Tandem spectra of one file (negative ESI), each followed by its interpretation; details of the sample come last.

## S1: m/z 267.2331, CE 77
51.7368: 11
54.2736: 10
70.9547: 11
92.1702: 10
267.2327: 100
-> Best ion formula, uncertain: C17H31O2-. This scan alone may not settle the call. Elutes at 2.5 min.

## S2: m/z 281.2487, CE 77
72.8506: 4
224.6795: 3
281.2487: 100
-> Ion formula C18H33O2-; adduct and structure open. This scan alone may not settle the call. Elutes at 2.5 min.

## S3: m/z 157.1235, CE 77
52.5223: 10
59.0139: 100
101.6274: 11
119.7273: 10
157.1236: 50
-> Ion C9H17O2-, likely [M-H]- of C9H18O2; structure open. This scan alone may not settle the call. The spectrum may be mixed. Elutes at 2.4 min.
Structure candidates for C9H18O2 [M-H]-, most likely first: 0.29 Heptyl acetate, CCCCCCCOC(C)=O; 0.71 something else
Annotated peaks: 157.1236 C9H17O2- (precursor); 59.0139 C2H3O2- loss of C7H14

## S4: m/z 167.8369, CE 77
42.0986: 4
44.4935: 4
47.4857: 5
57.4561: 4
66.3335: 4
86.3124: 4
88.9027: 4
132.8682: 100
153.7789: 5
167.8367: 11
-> Reads as inorganic or metal-containing ion. This scan alone may not settle the call. Elutes at 2.5 min.

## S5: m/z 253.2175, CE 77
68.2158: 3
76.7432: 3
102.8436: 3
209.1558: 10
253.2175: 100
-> Ion C16H29O2-, likely [M-H]- of C16H30O2; structure open. This scan alone may not settle the call. Elutes at 2.5 min.
Annotated peaks: 253.2175 C16H29O2- (precursor); 209.1558 C13H21O2- loss of C3H8

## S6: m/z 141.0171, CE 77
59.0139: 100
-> Ion formula C4H6NaO4-; adduct and structure open. Another ion of the same compound would help confirm this. Elutes at 2.5 min.
Annotated peaks: 59.0139 C2H3O2- loss of C2H3NaO2

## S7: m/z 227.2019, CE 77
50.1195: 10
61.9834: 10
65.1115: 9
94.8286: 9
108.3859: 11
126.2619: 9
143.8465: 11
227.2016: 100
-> Ion formula C14H27O2-; adduct and structure open. This scan alone may not settle the call. Elutes at 2.5 min.

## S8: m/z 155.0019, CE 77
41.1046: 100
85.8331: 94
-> Best ion formula, uncertain: C3H7O5S-. This scan alone may not settle the call. Much of the strong signal is not assigned to this ion. Elutes at 2.5 min.

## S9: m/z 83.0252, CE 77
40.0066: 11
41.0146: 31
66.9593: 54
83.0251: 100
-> Ion C3H3N2O-, likely [M-H]- of C3H4N2O; structure open. The spectrum may be mixed. Elutes at 2.5 min.

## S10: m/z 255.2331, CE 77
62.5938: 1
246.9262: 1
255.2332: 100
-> Ion formula C16H31O2-; adduct and structure open. This scan alone may not settle the call. Elutes at 2.5 min.

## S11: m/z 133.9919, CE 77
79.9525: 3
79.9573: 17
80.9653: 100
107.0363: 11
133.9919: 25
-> Likely 2-cyanoethanesulfonic acid, N#CCCS(=O)(=O)O (C3H5NO3S, [M-H]-). Likely class: Organic sulfonic acids and derivatives. Elutes at 2.5 min.
Structure candidates for C3H5NO3S [M-H]-, most likely first: 0.78 2-cyanoethanesulfonic acid, N#CCCS(=O)(=O)O; 0.22 something else
Annotated peaks: 133.9919 C3H4NO3S- (precursor); 80.9653 HO3S- loss of C3H3N

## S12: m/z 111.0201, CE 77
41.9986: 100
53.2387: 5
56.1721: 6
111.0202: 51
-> Ion formula C4H3N2O2-; adduct and structure open. This scan alone may not settle the call. Elutes at 2.5 min.
Annotated peaks: 111.0202 C4H3N2O2- (precursor); 41.9986 CNO- loss of C3H3NO

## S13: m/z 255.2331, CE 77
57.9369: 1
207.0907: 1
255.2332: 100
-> Ion formula C16H31O2-; adduct and structure open. This scan alone may not settle the call. Elutes at 2.5 min.

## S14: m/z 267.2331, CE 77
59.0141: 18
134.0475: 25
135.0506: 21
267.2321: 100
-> Ion formula C17H31O2-; adduct and structure open. This scan alone may not settle the call. Elutes at 2.5 min.

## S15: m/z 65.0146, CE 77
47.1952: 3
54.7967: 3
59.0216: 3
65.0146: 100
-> Ion formula C3HN2-; adduct and structure open. This scan alone may not settle the call. Elutes at 2.5 min.

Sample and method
Species: Escherichia coli
MS platform: Thermo Orbitrap Exploris 240
Preparation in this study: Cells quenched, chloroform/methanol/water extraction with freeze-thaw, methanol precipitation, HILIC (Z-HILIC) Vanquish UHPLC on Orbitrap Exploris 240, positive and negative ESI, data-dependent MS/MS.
Sample: material: bacterial cell pellet; treatment: untreated growth control; strain: clinical isolate; time: 0 h
Dataset: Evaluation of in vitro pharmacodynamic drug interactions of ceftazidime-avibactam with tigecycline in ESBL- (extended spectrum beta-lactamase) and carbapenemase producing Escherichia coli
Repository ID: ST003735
